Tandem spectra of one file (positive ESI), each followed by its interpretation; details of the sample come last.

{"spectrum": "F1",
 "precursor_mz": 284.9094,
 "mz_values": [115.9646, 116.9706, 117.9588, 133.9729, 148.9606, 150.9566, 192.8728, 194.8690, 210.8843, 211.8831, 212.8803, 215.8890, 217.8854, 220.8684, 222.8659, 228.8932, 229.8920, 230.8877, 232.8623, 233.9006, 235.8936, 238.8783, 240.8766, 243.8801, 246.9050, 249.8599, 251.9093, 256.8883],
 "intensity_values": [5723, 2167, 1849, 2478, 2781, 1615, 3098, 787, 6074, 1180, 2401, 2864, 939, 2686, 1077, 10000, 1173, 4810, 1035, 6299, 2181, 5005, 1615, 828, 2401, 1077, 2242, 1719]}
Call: Reads as inorganic or metal-containing ion. Confidence 0.80. Observed at 688 s.

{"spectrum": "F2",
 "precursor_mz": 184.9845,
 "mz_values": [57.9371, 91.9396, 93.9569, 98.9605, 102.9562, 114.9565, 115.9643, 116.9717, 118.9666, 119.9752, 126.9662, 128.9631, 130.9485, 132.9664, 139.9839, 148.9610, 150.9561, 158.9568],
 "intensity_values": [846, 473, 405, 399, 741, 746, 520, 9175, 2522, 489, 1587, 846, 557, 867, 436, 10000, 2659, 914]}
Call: Reads as inorganic or metal-containing ion. Confidence 0.80. Observed at 695 s.

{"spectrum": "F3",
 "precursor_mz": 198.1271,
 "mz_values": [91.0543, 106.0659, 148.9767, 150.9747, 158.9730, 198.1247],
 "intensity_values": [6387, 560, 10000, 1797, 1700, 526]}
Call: The ion is C14H16N+. A better scan would help confirm this. Some main peaks are unassigned, so the spectrum may be mixed. Observed at 728 s.

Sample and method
Sample origin: Mus musculus
Mass spectrometer: impact
Study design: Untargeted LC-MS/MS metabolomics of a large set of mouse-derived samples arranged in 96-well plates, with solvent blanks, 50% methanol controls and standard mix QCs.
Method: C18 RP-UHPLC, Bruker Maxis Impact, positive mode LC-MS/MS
Keywords: GNPS, Metabolomics, mus musculus
